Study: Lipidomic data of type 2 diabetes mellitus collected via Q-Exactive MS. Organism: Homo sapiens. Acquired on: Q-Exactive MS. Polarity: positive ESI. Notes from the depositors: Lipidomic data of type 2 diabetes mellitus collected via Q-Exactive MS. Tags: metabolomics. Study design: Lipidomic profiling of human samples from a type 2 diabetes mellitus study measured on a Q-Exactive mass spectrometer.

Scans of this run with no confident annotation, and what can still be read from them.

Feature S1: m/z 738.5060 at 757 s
57.0706:152[C4H9+] 67.0548:204[C5H7+] 71.0860:159[C5H11+] 79.0546:190[C6H7+] 81.0702:193[C6H9+] 83.0858:54[C6H11+] 85.1016:136[C6H13+] 91.0547:233[C7H7+] 93.0702:161[C7H9+] 95.0859:250[C7H11+] 105.0701:127[C8H9+] 109.1011:109[C8H13+] 117.0702:128[C9H9+] 131.0855:111[C10H11+] 145.1010:56[C11H13+] 313.2722:271 597.4862:999 598.4905:163
-> The ion is C41H73NO8P+. Likely class: Glycerophospholipids. (p = 1.00)

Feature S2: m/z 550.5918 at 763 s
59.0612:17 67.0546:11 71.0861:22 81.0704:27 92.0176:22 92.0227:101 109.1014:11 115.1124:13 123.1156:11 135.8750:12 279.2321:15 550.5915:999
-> Ion formula probably C37H76NO+. This scan alone may not settle the call.

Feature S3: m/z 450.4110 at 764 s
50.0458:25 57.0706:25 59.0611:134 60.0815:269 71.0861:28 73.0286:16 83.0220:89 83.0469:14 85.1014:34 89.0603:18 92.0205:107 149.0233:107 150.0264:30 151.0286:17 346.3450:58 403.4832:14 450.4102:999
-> Fragments with one fitting formula: 149.0233 C8H5O3+, 89.0603 C4H9O2+, 85.1014 C6H13+, 73.0286 C3H5O2+, 71.0861 C5H11+. Commonly read as 149.0233 (phthalate), though other structures fit.

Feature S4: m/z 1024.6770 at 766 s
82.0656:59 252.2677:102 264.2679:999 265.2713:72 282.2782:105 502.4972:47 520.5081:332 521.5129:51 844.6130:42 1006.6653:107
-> The ion is C52H98NO18+.

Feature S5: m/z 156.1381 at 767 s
58.0659:999[C3H8N+ (loss of C6H10O)] 73.0765:50 74.0607:47[C3H8NO+ (loss of C6H10)] 92.0234:134 96.0811:44[C6H10N+ (loss of C3H8O)] 97.0762:117 98.0967:953[C6H12N+ (loss of C3H6O)] 114.9524:179 156.1381:712[precursor]
-> Tentatively Triacetonamine, CC1(C)CC(=O)CC(C)(C)N1 (C9H17NO, [M+H]+). (p = 0.66).
Chance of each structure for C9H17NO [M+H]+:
Triacetonamine, CC1(C)CC(=O)CC(C)(C)N1 (0.66)
not listed (0.34)

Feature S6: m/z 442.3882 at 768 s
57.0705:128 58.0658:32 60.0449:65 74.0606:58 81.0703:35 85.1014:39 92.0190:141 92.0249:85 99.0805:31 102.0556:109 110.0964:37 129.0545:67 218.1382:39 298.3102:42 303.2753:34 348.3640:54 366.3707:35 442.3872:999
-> Fragments with one fitting formula: 129.0545 C6H9O3+, 110.0964 C7H12N+, 102.0556 C4H8NO2+, 99.0805 C6H11O+, 92.0249 C4H2N3+, 85.1014 C6H13+, 81.0703 C6H9+, 74.0606 C3H8NO+, 60.0449 C2H6NO+, 57.0705 C4H9+.

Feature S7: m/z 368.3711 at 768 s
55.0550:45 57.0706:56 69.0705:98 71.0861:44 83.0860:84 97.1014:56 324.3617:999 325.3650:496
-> Ion formula probably C23H47N2O+. The selected precursor is its M+1 isotope peak.

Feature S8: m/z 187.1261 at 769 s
83.0860:238[C6H11+ (loss of C3H8N2S)] 84.9603:170 88.0220:999[C3H6NS+ (loss of C6H13N)] 93.0575:98 106.0653:445 107.0686:89 130.1588:80 168.0473:96 187.1259:458[precursor]
-> Tentatively 3-cyclohexyl-1,1-dimethylthiourea, CN(C)C(=S)NC1CCCCC1 or a related isomer (C9H18N2S, [M+H]+). (p = 0.52).
Chance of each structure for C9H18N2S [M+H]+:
3-cyclohexyl-1,1-dimethylthiourea, CN(C)C(=S)NC1CCCCC1 (0.36)
not listed (0.64)

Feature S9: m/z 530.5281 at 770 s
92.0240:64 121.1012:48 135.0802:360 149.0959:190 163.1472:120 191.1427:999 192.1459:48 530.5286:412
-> Fragments with one fitting formula: 149.0959 C10H13O+, 135.0802 C9H11O+, 92.0240 C4H2N3+.

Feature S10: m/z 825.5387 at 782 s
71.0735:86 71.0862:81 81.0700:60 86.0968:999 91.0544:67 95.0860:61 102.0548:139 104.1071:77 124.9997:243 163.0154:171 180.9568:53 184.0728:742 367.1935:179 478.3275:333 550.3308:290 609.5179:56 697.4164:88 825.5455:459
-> Fragments with one fitting formula: 104.1071 C5H14NO+, 102.0548 C4H8NO2+, 95.0860 C7H11+, 91.0544 C7H7+, 86.0968 C5H12N+, 81.0700 C6H9+, 71.0862 C5H11+.

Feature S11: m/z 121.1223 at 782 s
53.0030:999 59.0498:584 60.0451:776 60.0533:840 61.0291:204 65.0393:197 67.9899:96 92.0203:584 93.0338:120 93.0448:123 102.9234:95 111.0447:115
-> Unassigned.

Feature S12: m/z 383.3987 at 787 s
57.0706:138[C4H9+] 71.0861:139[C5H11+] 75.0561:49[C2H7N2O+] 81.0703:10[C6H9+] 85.1017:82[C6H13+] 87.0443:7 92.0210:50 103.0755:14 340.3540:13 340.3926:167 341.3964:7 383.3990:999[precursor]
-> Likely formula C24H50N2O ([M+H]+, ion C24H51N2O+). (p = 0.92).
Chance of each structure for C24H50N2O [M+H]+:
tricosylurea, CCCCCCCCCCCCCCCCCCCCCCCNC(N)=O (0.17)
not listed (0.83)

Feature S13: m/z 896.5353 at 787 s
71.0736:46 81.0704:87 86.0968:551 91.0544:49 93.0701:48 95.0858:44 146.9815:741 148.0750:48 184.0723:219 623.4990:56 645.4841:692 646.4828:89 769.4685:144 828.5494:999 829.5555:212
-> Fragments with one fitting formula: 86.0968 C5H12N+, 81.0704 C6H9+.

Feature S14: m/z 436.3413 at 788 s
57.0706:59[C4H9+] 71.0860:263[C5H11+] 73.0289:83[C3H5O2+] 86.0973:40 92.0213:86 139.1111:50[C9H15O+] 149.0230:999[C8H5O3+] 167.0336:140[C8H7O4+] 367.1940:221
-> Likely formula C26H42O4 ([M+NH4]+, ion C26H46NO4+). Likely class: Benzene and substituted derivatives. (p = 0.89).
Chance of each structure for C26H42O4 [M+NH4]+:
Dinonyl phthalate, CCCCCCCCCOC(=O)c1ccccc1C(=O)OCCCCCCCCC (0.11)
Octyl decyl phthalate, CCCCCCCCCCOC(=O)c1ccccc1C(=O)OCCCCCCCC (0.05)
1-O-heptyl 2-O-undecyl benzene-1,2-dicarboxylate, CCCCCCCCCCCOC(=O)c1ccccc1C(=O)OCCCCCCC (0.04)
bis(2-ethylheptyl) benzene-1,2-dicarboxylate, CCCCCC(CC)COC(=O)c1ccccc1C(=O)OCC(CC)CCCCC (0.03)
not listed (0.77)

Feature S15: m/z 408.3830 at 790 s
55.0551:65[C4H7+] 83.0496:999[C5H7O+] 123.0804:53[C8H11O+] 324.3621:265[C22H46N+ (loss of C4H4O2)] 326.3419:75[C21H44NO+ (loss of C5H6O)] 367.3671:89 368.3874:137 408.3821:78[precursor]
-> Ion formula probably C26H50NO2+. (p = 0.76)
